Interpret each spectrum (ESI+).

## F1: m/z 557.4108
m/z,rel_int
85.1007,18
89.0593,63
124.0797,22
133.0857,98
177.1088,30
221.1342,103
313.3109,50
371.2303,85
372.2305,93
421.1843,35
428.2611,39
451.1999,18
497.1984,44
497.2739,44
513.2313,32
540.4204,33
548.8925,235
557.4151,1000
Low-mass fragments fit 89.0593 C4H9O2+, 85.1007 C6H13+. RT = 2.7 min

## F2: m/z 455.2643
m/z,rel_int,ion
320.1958,22,
321.2094,1000,C22H27NO+•
335.2255,26,
395.2447,269,C26H32N2Na+ (C2H4O2 lost)
455.2668,720,C28H36N2NaO2+ precursor
Tentative composition C28H36N2NaO2+. This ion alone may not settle the call. Estimated probability 0.65. RT = 2.8 min

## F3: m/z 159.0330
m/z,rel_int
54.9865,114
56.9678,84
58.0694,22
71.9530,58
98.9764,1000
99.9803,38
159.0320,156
Likely inorganic or metal-containing ion. Estimated probability 0.80. RT = 2.8 min

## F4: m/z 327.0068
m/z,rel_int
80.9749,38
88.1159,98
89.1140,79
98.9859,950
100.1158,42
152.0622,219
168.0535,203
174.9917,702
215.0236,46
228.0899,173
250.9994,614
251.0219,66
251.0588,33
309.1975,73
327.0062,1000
Tentative composition C9H19Cl3O4P+. This scan alone may not settle the call. RT = 2.8 min

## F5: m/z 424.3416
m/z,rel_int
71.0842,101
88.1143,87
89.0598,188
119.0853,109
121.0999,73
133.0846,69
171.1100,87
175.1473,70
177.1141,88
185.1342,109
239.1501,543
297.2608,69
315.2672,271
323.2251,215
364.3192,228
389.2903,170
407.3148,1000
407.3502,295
Low-mass fragments fit 119.0853 C9H11+, 89.0598 C4H9O2+. RT = 2.8 min

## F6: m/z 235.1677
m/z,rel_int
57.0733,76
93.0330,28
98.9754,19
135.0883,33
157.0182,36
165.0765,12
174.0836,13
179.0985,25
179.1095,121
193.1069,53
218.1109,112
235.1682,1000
Tentative composition C15H23O2+. This scan alone may not settle the call. RT = 2.9 min

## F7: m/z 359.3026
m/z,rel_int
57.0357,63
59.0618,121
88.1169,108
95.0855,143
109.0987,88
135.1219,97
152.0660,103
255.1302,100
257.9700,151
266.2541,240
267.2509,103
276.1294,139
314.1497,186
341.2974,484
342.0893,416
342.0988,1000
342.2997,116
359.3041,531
Low-mass fragments fit 95.0855 C7H11+. RT = 2.9 min

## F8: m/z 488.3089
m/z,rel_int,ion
88.1153,33,
176.9919,55,C3H7NaO5P+
277.2187,41,
427.2466,66,
445.2674,685,C21H43NaO6P+ (C2H5N lost)
471.3365,64,
488.3125,1000,C23H48NNaO6P+ precursor
Tentative composition C23H48NNaO6P+. Class: Glycerophospholipids. Estimated probability 0.83. RT = 2.9 min

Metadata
Species: Mus musculus
Material: kidney
Genotype: db/db
Health: diabetic
Enos background: +/+
Study: Metabolomics Workbench ST000672 - GNPS - Diabetic Microvascular Plasma/Tissue Comparison (part II)
